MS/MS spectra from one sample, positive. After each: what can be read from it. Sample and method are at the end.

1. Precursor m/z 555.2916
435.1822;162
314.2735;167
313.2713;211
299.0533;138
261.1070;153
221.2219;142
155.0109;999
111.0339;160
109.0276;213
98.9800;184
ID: Ion formula probably C25H48O11P+. This scan alone may not settle the call. Elutes at 8.9 min.

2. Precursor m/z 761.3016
477.1765;39
476.1733;200
475.1706;589
457.1588;37
300.1399;195
299.1387;999 "C17H19N2O3+"
241.1336;56 "C15H17N2O+"
ID: Tentatively Bilirubin glucuronide, C=CC1=C(C)C(=Cc2[nH]c(Cc3[nH]c(C=C4NC(=O)C(C)=C4C=C)c(C)c3CCC(=O)O)c(CCC(=O)OC3OC(C(=O)O)C(O)C(O)C3O)c2C)NC1=O or a related isomer (C39H44N4O12, [M+H]+). (p = 0.53). Elutes at 7.8 min.
Structure candidates for C39H44N4O12 [M+H]+, most likely first: Bilirubin glucuronide, C=CC1=C(C)C(=Cc2[nH]c(Cc3[nH]c(C=C4NC(=O)C(C)=C4C=C)c(C)c3CCC(=O)O)c(CCC(=O)OC3OC(C(=O)O)C(O)C(O)C3O)c2C)NC1=O (23%); mono(glucosyluronic acid)bilirubin, C=CC1=C(C)C(=Cc2[nH]c(Cc3[nH]c(C=C4NC(=O)C(C)=C4C=C)c(C)c3CCC(=O)OC3OC(C(=O)O)C(O)C(O)C3O)c(CCC(=O)O)c2C)NC1=O (21%); C=CC1=C(C)C(=Cc2[nH]c(Cc3[nH]c(C=C4NC(=O)C(C)=C4C=C)c(C)c3CCC(=O)O)c(CCC(=O)OC3C(O)C(O)OC(C(=O)O)C3O)c2C)NC1=O (3%); C=CC1=C(C)C(=Cc2[nH]c(Cc3[nH]c(C=C4NC(=O)C(C)=C4C=C)c(C)c3CCC(=O)O)c(CCC(=O)OC3C(O)OC(C(=O)O)C(O)C3O)c2C)NC1=O (3%); none of these (50%)

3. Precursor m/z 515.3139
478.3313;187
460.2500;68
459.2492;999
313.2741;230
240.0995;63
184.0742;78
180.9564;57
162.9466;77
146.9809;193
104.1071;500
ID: Mass differences fit C4H8 to 459.2492. By mass alone: 104.1071 C5H14NO+. Commonly read as 104.1071 (choline), though other structures fit. Formula: undetermined. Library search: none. Elutes at 9.1 min.

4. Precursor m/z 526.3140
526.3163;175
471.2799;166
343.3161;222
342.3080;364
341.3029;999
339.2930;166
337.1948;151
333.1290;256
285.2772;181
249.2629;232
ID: Tentatively the lipid LPS 18:0 (C24H48NO9P, [M+H]+). Elutes at 9.8 min.

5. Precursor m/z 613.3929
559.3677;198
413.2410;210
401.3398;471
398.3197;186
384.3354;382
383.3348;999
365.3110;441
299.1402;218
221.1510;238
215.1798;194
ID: Ion formula probably C33H57O10+. This scan alone may not settle the call. Elutes at 7.7 min.

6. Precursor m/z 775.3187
757.3187;85
475.1698;272 "C23H27N2O9+"
457.1623;67 "C28H25O6+"
315.1579;120
314.1580;370
313.1547;999 "C18H21N2O3+"
302.2086;65
299.1373;157 "C17H19N2O3+"
288.1497;76 "C19H18N3+"
213.0617;67 "C7H9N4O4+"
ID: Ion formula probably C40H47N4O12+. This scan alone may not settle the call. (p = 0.71). Elutes at 7.7 min.

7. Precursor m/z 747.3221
463.1923;62
462.1942;202
461.1897;671 "C23H29N2O8+"
444.1746;95 "C22H26N3O7+"
443.1795;105 "C23H27N2O7+"
300.1385;307
299.1386;999 "C17H19N2O3+"
287.1401;53
241.1295;82 "C10H17N4O3+"
133.0826;59
ID: Tentatively C=CC1=C(C)C(=Cc2[nH]c(Cc3[nH]c(C=C4NC(=O)C(C)=C4C=C)c(C)c3CCC(=O)OCC3OC(O)C(O)C(O)C3O)c(CCC(=O)O)c2C)NC1=O or a related isomer (C39H46N4O11, [M+H]+). This scan alone may not settle the call. (p = 0.51). Elutes at 7.6 min.
Structure candidates for C39H46N4O11 [M+H]+, most likely first: C=CC1=C(C)C(=Cc2[nH]c(Cc3[nH]c(C=C4NC(=O)C(C)=C4C=C)c(C)c3CCC(=O)OCC3OC(O)C(O)C(O)C3O)c(CCC(=O)O)c2C)NC1=O (7%); C=CC1=C(C)C(=Cc2[nH]c(Cc3[nH]c(C=C4NC(=O)C(C)=C4C=C)c(C)c3CCC(=O)O)c(CCC(=O)OC3OC(CO)C(O)C(O)C3O)c2C)NC1=O (6%); none of these (87%)

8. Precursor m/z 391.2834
355.2620;999 "C24H35O2+"
337.2513;749 "C24H33O+"
241.1573;304
213.1634;386 "C16H21+"
199.1487;514 "C15H19+"
159.1171;334 "C12H15+"
147.1157;401 "C11H15+"
145.1000;412 "C11H13+"
143.0874;398
119.0857;451 "C9H11+"
ID: [M+H-H2O]+ of C24H40O5; probably cholic acid, CC(CCC(=O)O)C1CCC2C3C(O)CC4CC(O)CCC4(C)C3CC(O)C12C or a near isomer. (p = 0.74). Elutes at 7.7 min.
Structure candidates, most likely first: cholic acid, CC(CCC(=O)O)C1CCC2C3C(O)CC4CC(O)CCC4(C)C3CC(O)C12C as [M+H-H2O]+ (5%); Apocholic acid, CC(CCC(=O)O)C1CCC2=C3CCC4CC(O)CCC4(C)C3CC(O)C21C as [M+H]+ (4%); 3alpha,11beta,12beta-Trihydroxy-5beta-cholan-24-oic Acid, CC(CCC(=O)O)C1CCC2C3CCC4CC(O)CCC4(C)C3C(O)C(O)C12C as [M+H-H2O]+ (4%); none of these (87%)

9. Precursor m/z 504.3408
504.3439;149 "C24H52NNaO6P+ precursor"
459.2360;144
447.2720;94
446.2685;250
445.2673;999 "C21H43NaO6P+"
335.1911;113
327.1923;99 "C14H32O6P+"
195.0065;151
146.9833;118 "C4H4O4P+"
104.1061;269 "C5H14NO+"
ID: Tentatively the lipid LPC O-16:0 (C24H52NO6P, [M+Na]+). (p = 0.61). Elutes at 9.4 min.

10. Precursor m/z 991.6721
991.6744;174 "C48H101N2O14P2+ precursor"
518.3281;57
497.3428;325
496.4082;58
496.3387;999
478.3289;68
459.2468;46
258.1183;45 "C8H20NO8+"
184.0732;442 "C5H15NO4P+"
104.1066;401 "C5H14NO+"
ID: Ion formula C48H101N2O14P2+; adduct and structure open. This scan alone may not settle the call. (p = 0.95). Elutes at 9.2 min.

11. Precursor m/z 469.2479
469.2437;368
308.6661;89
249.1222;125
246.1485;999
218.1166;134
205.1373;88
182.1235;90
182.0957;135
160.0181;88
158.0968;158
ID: By mass alone: 158.0968 C11H12N+. Formula: undetermined. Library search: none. Elutes at 7.6 min.

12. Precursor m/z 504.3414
504.3390;339 "C24H52NNaO6P+ precursor"
447.2711;135
446.2659;262
445.2697;999 "C21H43NaO6P+"
339.3048;154
337.3935;112
323.1506;130
195.0109;146
146.9805;146 "C2H5NaO4P+"
104.1055;312
ID: Tentatively the lipid LPC O-16:0 (C24H52NO6P, [M+Na]+). (p = 0.59). Elutes at 9.3 min.

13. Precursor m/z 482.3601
482.3594;708 "C24H53NO6P+ precursor"
464.3587;52
339.2878;113 "C21H39O3+"
185.0768;107
184.0726;999 "C5H15NO4P+"
166.0625;79 "C5H13NO3P+"
124.9995;360 "C2H6O4P+"
105.1073;87
104.1070;877 "C5H14NO+"
98.9846;42 "H4O4P+"
ID: Likely the lipid LPC O-16:0 (C24H52NO6P, [M+H]+). (p = 0.73). Elutes at 9.3 min.

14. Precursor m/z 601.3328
342.3074;334
341.3050;999 "C21H41O3+"
335.0737;73 "C9H20O11P+"
314.1512;74
313.1526;165
301.1396;90 "C11H26O7P+"
267.2690;62 "C18H35O+"
261.0381;61 "C13H9O6+"
155.0099;246 "C3H8O5P+"
98.9834;82 "H4O4P+"
ID: Likely the lipid LPI 18:0 (C27H53O12P, [M+H]+). (p = 0.74). Elutes at 9.9 min.

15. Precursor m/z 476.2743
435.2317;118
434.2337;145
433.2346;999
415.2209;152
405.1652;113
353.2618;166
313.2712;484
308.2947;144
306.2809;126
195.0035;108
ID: Ion formula probably C21H44NNaO7P+. This scan alone may not settle the call. Elutes at 9.1 min.

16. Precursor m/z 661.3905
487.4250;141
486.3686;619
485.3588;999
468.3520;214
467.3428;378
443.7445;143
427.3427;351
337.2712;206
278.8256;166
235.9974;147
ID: Ion formula probably C35H58NaO10+. Elutes at 9.7 min.

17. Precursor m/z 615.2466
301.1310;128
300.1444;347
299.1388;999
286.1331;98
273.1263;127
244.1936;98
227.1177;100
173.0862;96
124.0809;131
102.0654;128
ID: By mass alone: 102.0654 C3H8N3O+. Formula: undetermined. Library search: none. Elutes at 7.8 min.

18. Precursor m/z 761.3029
477.1773;32
476.1728;87
475.2463;32
475.1692;295 "C23H27N2O9+"
313.1480;34
301.1409;41
300.1407;238
299.1390;999 "C17H19N2O3+"
287.1334;35
ID: Tentatively Bilirubin glucuronide, C=CC1=C(C)C(=Cc2[nH]c(Cc3[nH]c(C=C4NC(=O)C(C)=C4C=C)c(C)c3CCC(=O)O)c(CCC(=O)OC3OC(C(=O)O)C(O)C(O)C3O)c2C)NC1=O or a related isomer (C39H44N4O12, [M+H]+). (p = 0.52). Elutes at 7.5 min.
Structure candidates for C39H44N4O12 [M+H]+, most likely first: Bilirubin glucuronide, C=CC1=C(C)C(=Cc2[nH]c(Cc3[nH]c(C=C4NC(=O)C(C)=C4C=C)c(C)c3CCC(=O)O)c(CCC(=O)OC3OC(C(=O)O)C(O)C(O)C3O)c2C)NC1=O (23%); mono(glucosyluronic acid)bilirubin, C=CC1=C(C)C(=Cc2[nH]c(Cc3[nH]c(C=C4NC(=O)C(C)=C4C=C)c(C)c3CCC(=O)OC3OC(C(=O)O)C(O)C(O)C3O)c(CCC(=O)O)c2C)NC1=O (21%); C=CC1=C(C)C(=Cc2[nH]c(Cc3[nH]c(C=C4NC(=O)C(C)=C4C=C)c(C)c3CCC(=O)O)c(CCC(=O)OC3C(O)C(O)OC(C(=O)O)C3O)c2C)NC1=O (3%); C=CC1=C(C)C(=Cc2[nH]c(Cc3[nH]c(C=C4NC(=O)C(C)=C4C=C)c(C)c3CCC(=O)O)c(CCC(=O)OC3C(O)OC(C(=O)O)C(O)C3O)c2C)NC1=O (3%); none of these (50%)

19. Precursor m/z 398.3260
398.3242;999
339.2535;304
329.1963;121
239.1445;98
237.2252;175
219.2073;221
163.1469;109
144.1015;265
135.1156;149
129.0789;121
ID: Ion formula probably C23H44NO4+. Elutes at 8.9 min.

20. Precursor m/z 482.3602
482.3599;455 "C24H53NO6P+ precursor"
185.0773;59
184.0732;999 "C5H15NO4P+"
166.0613;81 "C5H13NO3P+"
124.9990;315 "C2H6O4P+"
105.1087;48
104.1070;921 "C5H14NO+"
98.9831;45 "H4O4P+"
ID: Likely the lipid LPC O-16:0 (C24H52NO6P, [M+H]+). (p = 0.74). Elutes at 9.3 min.

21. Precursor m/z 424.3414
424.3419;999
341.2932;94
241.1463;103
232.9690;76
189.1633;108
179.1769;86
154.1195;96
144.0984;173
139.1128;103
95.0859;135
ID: Ion formula probably C25H46NO4+. This scan alone may not settle the call. Elutes at 9.2 min.

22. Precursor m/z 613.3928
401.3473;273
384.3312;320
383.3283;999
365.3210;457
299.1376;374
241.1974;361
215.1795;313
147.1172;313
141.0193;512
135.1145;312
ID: Ion formula C33H57O10+; adduct and structure open. This scan alone may not settle the call. Elutes at 7.5 min.

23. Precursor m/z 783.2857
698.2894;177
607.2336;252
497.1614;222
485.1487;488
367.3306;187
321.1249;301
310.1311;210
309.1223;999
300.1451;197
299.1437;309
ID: Ion formula probably C39H44N4NaO12+. This scan alone may not settle the call. (p = 0.65). Elutes at 7.6 min.

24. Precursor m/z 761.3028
476.1724;146
475.1720;500
300.1421;241
299.1389;999 "C17H19N2O3+"
ID: Tentatively Bilirubin glucuronide, C=CC1=C(C)C(=Cc2[nH]c(Cc3[nH]c(C=C4NC(=O)C(C)=C4C=C)c(C)c3CCC(=O)O)c(CCC(=O)OC3OC(C(=O)O)C(O)C(O)C3O)c2C)NC1=O or a related isomer (C39H44N4O12, [M+H]+). (p = 0.53). Elutes at 7.8 min.
Structure candidates for C39H44N4O12 [M+H]+, most likely first: Bilirubin glucuronide, C=CC1=C(C)C(=Cc2[nH]c(Cc3[nH]c(C=C4NC(=O)C(C)=C4C=C)c(C)c3CCC(=O)O)c(CCC(=O)OC3OC(C(=O)O)C(O)C(O)C3O)c2C)NC1=O (23%); mono(glucosyluronic acid)bilirubin, C=CC1=C(C)C(=Cc2[nH]c(Cc3[nH]c(C=C4NC(=O)C(C)=C4C=C)c(C)c3CCC(=O)OC3OC(C(=O)O)C(O)C(O)C3O)c(CCC(=O)O)c2C)NC1=O (21%); C=CC1=C(C)C(=Cc2[nH]c(Cc3[nH]c(C=C4NC(=O)C(C)=C4C=C)c(C)c3CCC(=O)O)c(CCC(=O)OC3C(O)C(O)OC(C(=O)O)C3O)c2C)NC1=O (3%); C=CC1=C(C)C(=Cc2[nH]c(Cc3[nH]c(C=C4NC(=O)C(C)=C4C=C)c(C)c3CCC(=O)O)c(CCC(=O)OC3C(O)OC(C(=O)O)C(O)C3O)c2C)NC1=O (3%); none of these (50%)

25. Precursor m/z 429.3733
339.2293;39
304.0880;41
217.1666;47
179.1033;46
166.0941;110
165.0907;999 "C10H13O2+"
138.0961;41
137.0974;130
136.9317;52
109.1018;70 "C8H13+"
ID: Ion formula probably C29H49O2+. (p = 0.72). Elutes at 8.5 min.

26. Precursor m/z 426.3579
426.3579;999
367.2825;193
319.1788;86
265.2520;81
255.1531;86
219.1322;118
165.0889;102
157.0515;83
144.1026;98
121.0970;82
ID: Ion formula probably C25H48NO4+. Elutes at 9.8 min.

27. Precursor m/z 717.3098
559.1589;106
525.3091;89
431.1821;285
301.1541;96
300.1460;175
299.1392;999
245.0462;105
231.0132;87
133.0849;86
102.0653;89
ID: By mass alone: 102.0653 C3H8N3O+. Formula: undetermined. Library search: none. Elutes at 7.9 min.

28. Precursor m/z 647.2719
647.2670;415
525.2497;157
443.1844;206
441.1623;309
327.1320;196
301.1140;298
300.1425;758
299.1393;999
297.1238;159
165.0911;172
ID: Formula: undetermined. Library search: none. Elutes at 7.8 min.

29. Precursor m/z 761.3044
477.1759;38
476.1734;135
475.1712;509
301.1446;32
300.1418;204
299.1391;999 "C17H19N2O3+"
ID: Tentatively Bilirubin glucuronide, C=CC1=C(C)C(=Cc2[nH]c(Cc3[nH]c(C=C4NC(=O)C(C)=C4C=C)c(C)c3CCC(=O)O)c(CCC(=O)OC3OC(C(=O)O)C(O)C(O)C3O)c2C)NC1=O or a related isomer (C39H44N4O12, [M+H]+). Likely class: Tetrapyrroles and derivatives. (p = 0.53). Elutes at 7.6 min.
Structure candidates for C39H44N4O12 [M+H]+, most likely first: Bilirubin glucuronide, C=CC1=C(C)C(=Cc2[nH]c(Cc3[nH]c(C=C4NC(=O)C(C)=C4C=C)c(C)c3CCC(=O)O)c(CCC(=O)OC3OC(C(=O)O)C(O)C(O)C3O)c2C)NC1=O (23%); mono(glucosyluronic acid)bilirubin, C=CC1=C(C)C(=Cc2[nH]c(Cc3[nH]c(C=C4NC(=O)C(C)=C4C=C)c(C)c3CCC(=O)OC3OC(C(=O)O)C(O)C(O)C3O)c(CCC(=O)O)c2C)NC1=O (21%); C=CC1=C(C)C(=Cc2[nH]c(Cc3[nH]c(C=C4NC(=O)C(C)=C4C=C)c(C)c3CCC(=O)O)c(CCC(=O)OC3C(O)C(O)OC(C(=O)O)C3O)c2C)NC1=O (3%); C=CC1=C(C)C(=Cc2[nH]c(Cc3[nH]c(C=C4NC(=O)C(C)=C4C=C)c(C)c3CCC(=O)O)c(CCC(=O)OC3C(O)OC(C(=O)O)C(O)C3O)c2C)NC1=O (3%); none of these (50%)

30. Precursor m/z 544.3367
544.3342;249 "C26H52NNaO7P+ precursor"
487.2660;103
486.2593;319 "C22H42NNaO7P+"
485.2604;999 "C23H43NaO7P+"
482.2996;91
475.7304;95
339.2807;161
189.1322;96
146.9825;162
104.1054;297
ID: Ion formula probably C26H52NNaO7P+. (p = 0.66). Elutes at 9.4 min.

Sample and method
Organisms in the study include: Homo sapiens, Rattus norvegicus
MS platform: maXis
Preparation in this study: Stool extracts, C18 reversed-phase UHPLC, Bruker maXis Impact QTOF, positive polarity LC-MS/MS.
Material: stool
Method: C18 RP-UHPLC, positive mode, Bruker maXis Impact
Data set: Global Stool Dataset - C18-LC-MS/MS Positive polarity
